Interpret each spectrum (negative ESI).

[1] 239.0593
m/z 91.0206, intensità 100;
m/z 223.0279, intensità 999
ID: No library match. Tentative formulas, best first: C11H12ClN2O2- (score 0.67, explains 93%). The first would be C11H13ClN2O2 as [M-H]-. It comes off at 171 s.

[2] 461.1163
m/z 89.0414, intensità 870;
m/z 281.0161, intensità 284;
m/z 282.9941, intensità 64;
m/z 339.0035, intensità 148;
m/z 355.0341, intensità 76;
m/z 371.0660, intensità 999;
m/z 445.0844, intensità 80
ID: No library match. Tentative formulas, best first: C25H19ClFN4O2- (score 0.14, explains 88%). It comes off at 185 s.

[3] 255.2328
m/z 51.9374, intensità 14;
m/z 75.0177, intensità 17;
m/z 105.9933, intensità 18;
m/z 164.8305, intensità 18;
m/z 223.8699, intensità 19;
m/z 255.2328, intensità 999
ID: Best ion formula, uncertain: C16H31O2-. It comes off at 184 s.

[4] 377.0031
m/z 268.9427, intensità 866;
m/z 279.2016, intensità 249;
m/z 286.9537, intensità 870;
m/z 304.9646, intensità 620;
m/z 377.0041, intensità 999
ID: Likely inorganic or metal-containing ion. (p = 0.80). It comes off at 172 s.

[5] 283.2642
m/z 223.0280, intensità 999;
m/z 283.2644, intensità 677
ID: Best ion formula, uncertain: C18H35O2-. Some main peaks are unassigned, so the spectrum may be mixed. It comes off at 172 s.

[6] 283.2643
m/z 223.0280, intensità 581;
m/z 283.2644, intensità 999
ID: Best ion formula, uncertain: C18H35O2-. It comes off at 180 s.

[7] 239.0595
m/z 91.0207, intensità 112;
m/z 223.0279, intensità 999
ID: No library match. Tentative formulas, best first: C11H12ClN2O2- (score 0.82, explains 92%). The first would be C11H13ClN2O2 as [M-H]-. It comes off at 188 s.

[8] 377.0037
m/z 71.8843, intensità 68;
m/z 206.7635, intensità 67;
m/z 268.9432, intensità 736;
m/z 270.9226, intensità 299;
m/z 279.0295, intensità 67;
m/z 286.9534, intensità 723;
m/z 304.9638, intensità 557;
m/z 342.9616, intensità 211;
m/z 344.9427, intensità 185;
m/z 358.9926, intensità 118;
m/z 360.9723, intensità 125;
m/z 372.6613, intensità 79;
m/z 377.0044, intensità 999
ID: Likely inorganic or metal-containing ion. (p = 0.80). It comes off at 181 s.

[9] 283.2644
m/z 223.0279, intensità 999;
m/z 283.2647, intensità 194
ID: Best ion formula, uncertain: C18H35O2-. Some main peaks are unassigned, so the spectrum may be mixed. It comes off at 189 s.

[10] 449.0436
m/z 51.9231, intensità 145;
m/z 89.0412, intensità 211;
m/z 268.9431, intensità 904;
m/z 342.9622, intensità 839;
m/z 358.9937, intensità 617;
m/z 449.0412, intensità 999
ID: Likely inorganic or metal-containing ion. (p = 0.80). It comes off at 186 s.

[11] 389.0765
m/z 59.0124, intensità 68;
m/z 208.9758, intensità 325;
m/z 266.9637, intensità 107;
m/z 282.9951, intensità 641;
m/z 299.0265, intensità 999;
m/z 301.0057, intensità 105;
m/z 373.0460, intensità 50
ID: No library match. Tentative formulas, best first: C13H17N4O8S- (score 0.08, explains 86%). It comes off at 171 s.

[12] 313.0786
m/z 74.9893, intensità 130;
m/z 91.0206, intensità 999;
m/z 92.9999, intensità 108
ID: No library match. Tentative formulas, best first: C14H18ClN2O2S- (score 0.13, explains 93%). It comes off at 177 s.

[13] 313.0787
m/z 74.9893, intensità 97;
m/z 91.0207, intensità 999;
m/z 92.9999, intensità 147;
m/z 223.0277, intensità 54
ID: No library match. Tentative formulas, best first: C14H18ClN2O2S- (score 0.18, explains 83%). It comes off at 194 s.

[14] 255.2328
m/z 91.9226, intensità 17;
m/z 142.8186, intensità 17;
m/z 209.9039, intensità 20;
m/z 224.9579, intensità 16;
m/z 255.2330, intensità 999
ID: Best ion formula, uncertain: C16H31O2-. It comes off at 175 s.

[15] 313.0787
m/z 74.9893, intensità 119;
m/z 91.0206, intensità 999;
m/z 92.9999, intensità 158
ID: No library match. Tentative formulas, best first: C14H18ClN2O2S- (score 0.43, explains 95%). It comes off at 186 s.

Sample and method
Species: Homo sapiens
MS platform: Thermo Scientific Q Exactive Orbitrap
Sample: clinical group: secondary progressive multiple sclerosis; material: cerebrospinal fluid; treatment: intracerebroventricular transplantation of allogeneic neural stem cells; method: lipidomics negative mode; time: 6 months after transplantation; time group: FU6
Data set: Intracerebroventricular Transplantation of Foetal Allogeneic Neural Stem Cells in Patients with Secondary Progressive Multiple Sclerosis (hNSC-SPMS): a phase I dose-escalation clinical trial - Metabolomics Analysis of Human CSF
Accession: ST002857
